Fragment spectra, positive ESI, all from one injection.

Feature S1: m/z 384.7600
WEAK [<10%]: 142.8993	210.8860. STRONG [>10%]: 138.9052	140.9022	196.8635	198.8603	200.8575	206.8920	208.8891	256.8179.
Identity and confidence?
Likely inorganic or metal-containing ion. (p = 0.65). It comes off at 2.5 min.

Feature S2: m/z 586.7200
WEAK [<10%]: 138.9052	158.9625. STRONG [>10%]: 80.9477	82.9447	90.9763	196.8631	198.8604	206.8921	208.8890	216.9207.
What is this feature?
Likely inorganic or metal-containing ion. (p = 0.80). It comes off at 2.5 min.

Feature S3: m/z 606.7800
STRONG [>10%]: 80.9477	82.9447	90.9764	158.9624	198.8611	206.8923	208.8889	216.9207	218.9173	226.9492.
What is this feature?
Likely inorganic or metal-containing ion. (p = 0.80). It comes off at 2.5 min.

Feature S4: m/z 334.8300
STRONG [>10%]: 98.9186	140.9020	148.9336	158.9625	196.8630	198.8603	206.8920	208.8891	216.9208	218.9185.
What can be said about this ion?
Likely inorganic or metal-containing ion. (p = 0.65). It comes off at 2.5 min.

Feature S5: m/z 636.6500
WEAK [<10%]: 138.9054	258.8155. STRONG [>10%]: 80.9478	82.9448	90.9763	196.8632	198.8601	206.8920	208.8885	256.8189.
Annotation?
Likely inorganic or metal-containing ion. (p = 0.80). It comes off at 2.4 min.

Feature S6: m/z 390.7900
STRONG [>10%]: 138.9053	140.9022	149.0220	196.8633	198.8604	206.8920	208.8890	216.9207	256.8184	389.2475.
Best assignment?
Likely inorganic or metal-containing ion. (p = 0.65). It comes off at 2.5 min.

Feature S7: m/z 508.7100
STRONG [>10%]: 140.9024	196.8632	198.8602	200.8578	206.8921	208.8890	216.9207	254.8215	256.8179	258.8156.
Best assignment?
Likely inorganic or metal-containing ion. (p = 0.80). It comes off at 2.5 min.

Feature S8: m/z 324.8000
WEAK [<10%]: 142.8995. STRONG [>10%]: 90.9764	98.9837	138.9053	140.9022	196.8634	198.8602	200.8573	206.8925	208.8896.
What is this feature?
Likely inorganic or metal-containing ion. (p = 0.65). It comes off at 2.6 min.

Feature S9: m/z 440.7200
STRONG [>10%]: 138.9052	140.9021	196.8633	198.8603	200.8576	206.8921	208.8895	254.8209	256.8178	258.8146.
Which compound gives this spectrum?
Likely inorganic or metal-containing ion. (p = 0.65). It comes off at 2.5 min.

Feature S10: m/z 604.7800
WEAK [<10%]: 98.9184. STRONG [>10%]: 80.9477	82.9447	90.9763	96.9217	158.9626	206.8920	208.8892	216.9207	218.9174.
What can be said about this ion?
Likely inorganic or metal-containing ion. (p = 0.80). It comes off at 2.4 min.

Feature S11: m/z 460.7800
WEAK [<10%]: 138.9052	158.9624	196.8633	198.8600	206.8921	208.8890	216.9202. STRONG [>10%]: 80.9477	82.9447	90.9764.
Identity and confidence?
Likely inorganic or metal-containing ion. (p = 0.80). It comes off at 2.5 min.

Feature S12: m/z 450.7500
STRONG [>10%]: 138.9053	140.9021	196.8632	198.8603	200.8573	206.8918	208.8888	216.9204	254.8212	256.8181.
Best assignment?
Likely inorganic or metal-containing ion. (p = 0.65). It comes off at 2.5 min.

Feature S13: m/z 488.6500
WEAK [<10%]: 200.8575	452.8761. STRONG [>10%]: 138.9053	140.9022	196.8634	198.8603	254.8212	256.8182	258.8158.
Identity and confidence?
Likely inorganic or metal-containing ion. (p = 0.80). It comes off at 2.6 min.

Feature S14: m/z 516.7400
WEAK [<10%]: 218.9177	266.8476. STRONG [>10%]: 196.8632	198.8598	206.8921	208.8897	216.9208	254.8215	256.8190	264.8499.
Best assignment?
Likely inorganic or metal-containing ion. (p = 0.65). It comes off at 2.6 min.

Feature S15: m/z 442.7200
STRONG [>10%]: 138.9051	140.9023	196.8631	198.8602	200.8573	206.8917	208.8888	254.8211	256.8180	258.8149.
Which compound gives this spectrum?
Likely inorganic or metal-containing ion. (p = 0.65). It comes off at 2.5 min.

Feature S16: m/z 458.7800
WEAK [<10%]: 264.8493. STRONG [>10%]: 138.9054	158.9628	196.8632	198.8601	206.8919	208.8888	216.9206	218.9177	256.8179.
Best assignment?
Likely inorganic or metal-containing ion. (p = 0.65). It comes off at 2.5 min.

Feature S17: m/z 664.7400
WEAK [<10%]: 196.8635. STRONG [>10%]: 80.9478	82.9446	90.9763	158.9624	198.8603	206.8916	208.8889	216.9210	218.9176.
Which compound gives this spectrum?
Likely inorganic or metal-containing ion. (p = 0.80). It comes off at 2.5 min.

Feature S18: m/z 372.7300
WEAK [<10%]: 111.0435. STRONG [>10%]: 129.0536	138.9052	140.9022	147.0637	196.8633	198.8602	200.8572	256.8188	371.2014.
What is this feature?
Low-mass fragments fit 129.0536 C6H9O3+, 111.0435 C6H7O2+. Formula: undetermined. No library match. It comes off at 2.6 min.

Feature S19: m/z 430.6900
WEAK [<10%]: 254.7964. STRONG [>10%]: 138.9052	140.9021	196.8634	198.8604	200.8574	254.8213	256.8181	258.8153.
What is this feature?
Likely inorganic or metal-containing ion. (p = 0.80). It comes off at 2.6 min.

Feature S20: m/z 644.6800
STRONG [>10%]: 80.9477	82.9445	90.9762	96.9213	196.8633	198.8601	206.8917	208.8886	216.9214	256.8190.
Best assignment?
Likely inorganic or metal-containing ion. (p = 0.80). It comes off at 2.6 min.

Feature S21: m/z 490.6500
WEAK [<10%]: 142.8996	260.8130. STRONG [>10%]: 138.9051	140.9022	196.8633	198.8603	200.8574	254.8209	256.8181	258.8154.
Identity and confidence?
Likely inorganic or metal-containing ion. (p = 0.80). It comes off at 2.6 min.

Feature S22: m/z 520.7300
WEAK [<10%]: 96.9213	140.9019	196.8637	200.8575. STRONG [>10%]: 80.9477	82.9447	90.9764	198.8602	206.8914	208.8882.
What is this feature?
Likely inorganic or metal-containing ion. (p = 0.80). It comes off at 2.6 min.

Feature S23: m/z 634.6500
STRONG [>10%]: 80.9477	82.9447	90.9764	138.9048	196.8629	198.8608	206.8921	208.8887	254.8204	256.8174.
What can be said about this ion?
Likely inorganic or metal-containing ion. (p = 0.80). It comes off at 2.4 min.

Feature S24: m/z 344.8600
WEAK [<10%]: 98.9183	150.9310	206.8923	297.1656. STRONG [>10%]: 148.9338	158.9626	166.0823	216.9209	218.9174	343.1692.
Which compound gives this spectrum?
Likely inorganic or metal-containing ion. (p = 0.80). It comes off at 2.5 min.

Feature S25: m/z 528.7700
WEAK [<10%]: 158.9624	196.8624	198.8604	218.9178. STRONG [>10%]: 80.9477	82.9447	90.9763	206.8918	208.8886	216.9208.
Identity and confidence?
Likely inorganic or metal-containing ion. (p = 0.80). It comes off at 2.5 min.

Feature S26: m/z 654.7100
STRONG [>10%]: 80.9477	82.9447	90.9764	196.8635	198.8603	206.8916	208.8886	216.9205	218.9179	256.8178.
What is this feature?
Likely inorganic or metal-containing ion. (p = 0.80). It comes off at 2.5 min.

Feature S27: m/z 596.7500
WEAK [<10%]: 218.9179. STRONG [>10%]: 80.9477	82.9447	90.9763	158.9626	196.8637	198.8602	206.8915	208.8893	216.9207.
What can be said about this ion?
Likely inorganic or metal-containing ion. (p = 0.80). It comes off at 2.5 min.

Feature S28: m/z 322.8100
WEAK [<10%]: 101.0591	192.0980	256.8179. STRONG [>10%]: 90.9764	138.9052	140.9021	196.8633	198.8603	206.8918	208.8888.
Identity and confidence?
Likely inorganic or metal-containing ion. (p = 0.65). It comes off at 2.5 min.

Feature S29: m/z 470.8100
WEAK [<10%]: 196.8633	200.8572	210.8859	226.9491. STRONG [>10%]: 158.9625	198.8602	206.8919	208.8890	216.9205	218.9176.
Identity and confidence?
Likely inorganic or metal-containing ion. (p = 0.65). It comes off at 2.5 min.

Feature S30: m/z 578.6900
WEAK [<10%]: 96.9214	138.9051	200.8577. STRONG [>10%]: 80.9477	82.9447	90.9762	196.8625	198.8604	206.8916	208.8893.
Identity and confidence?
Likely inorganic or metal-containing ion. (p = 0.65). It comes off at 2.5 min.

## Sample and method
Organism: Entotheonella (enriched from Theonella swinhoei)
Acquired on: Q Exactive
Title: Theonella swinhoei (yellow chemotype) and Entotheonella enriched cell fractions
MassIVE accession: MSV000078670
